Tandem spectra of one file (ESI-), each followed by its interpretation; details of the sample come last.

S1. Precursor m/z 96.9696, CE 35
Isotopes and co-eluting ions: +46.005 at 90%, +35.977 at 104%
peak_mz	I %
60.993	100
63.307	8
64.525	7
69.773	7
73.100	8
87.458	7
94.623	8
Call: Ion formula probably CH2ClO3-. This scan alone may not settle the call. Retention 21.1 min.
Fragment ions: 60.993: CHO3- loss of HCl

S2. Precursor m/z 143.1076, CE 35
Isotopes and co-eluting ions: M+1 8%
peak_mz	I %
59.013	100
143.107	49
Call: Likely formula C8H16O2 ([M-H]-, ion C8H15O2-). This scan alone may not settle the call. Retention 21.1 min.
Fragment ions: 59.013: C2H3O2- loss of C6H12; 143.107: C8H15O2- precursor
Candidates for C8H16O2 [M-H]-, with the chance of each: Hexyl acetate, CCCCCCOC(C)=O (0.22); none of these (0.78)

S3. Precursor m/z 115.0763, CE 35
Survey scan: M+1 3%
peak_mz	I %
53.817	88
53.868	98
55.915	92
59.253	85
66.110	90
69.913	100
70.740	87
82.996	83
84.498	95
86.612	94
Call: Ion formula probably C6H11O2-. This scan alone may not settle the call. Much of the strong signal is not assigned to this ion. Retention 21.1 min.

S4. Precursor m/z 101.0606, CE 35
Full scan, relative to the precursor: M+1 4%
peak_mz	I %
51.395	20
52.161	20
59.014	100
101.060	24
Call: Likely formula C5H10O2 ([M-H]-, ion C5H9O2-). This scan alone may not settle the call. Retention 21.1 min.
Fragment ions: 59.014: C2H3O2- loss of C3H6; 101.060: C5H9O2- precursor
Candidates for C5H10O2 [M-H]-, with the chance of each: Isopropyl acetate, CC(=O)OC(C)C (0.25); Propyl acetate, CCCOC(C)=O (0.14); isovalerate, CC(C)CC(=O)O (0.04); pent-4-ene-2,2-diol, C=CCC(C)(O)O (0.03); none of these (0.54)

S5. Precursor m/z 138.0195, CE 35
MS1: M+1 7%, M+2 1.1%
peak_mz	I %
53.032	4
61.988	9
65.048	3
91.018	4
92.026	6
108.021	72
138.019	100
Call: Ion formula C6H4NO3-; adduct and structure open. Retention 21.1 min.

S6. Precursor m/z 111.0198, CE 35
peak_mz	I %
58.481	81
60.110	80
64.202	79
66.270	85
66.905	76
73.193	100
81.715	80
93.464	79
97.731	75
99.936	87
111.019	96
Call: Ion formula C4H3N2O2-; adduct and structure open. This scan alone may not settle the call. Much of the strong signal is not assigned to this ion. The spectrum may be mixed. Retention 21.1 min.

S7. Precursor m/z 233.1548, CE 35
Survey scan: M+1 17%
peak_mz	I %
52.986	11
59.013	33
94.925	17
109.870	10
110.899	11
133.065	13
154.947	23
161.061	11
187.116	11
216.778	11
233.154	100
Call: Ion formula probably C15H21O2-. Retention 21.1 min.

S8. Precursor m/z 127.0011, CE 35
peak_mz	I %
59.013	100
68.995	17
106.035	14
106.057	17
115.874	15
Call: Ion formula probably C3H2F3O2-. This scan alone may not settle the call. Much of the strong signal is not assigned to this ion. Retention 21.1 min.

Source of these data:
Species: Vibrio cholerae
Instrument: Thermo Fusion Orbitrap
This injection: material: bacterial cells; method: hilic neg; strain: N16961 background; factor: mutanat; sample source: Bacterial origin
Data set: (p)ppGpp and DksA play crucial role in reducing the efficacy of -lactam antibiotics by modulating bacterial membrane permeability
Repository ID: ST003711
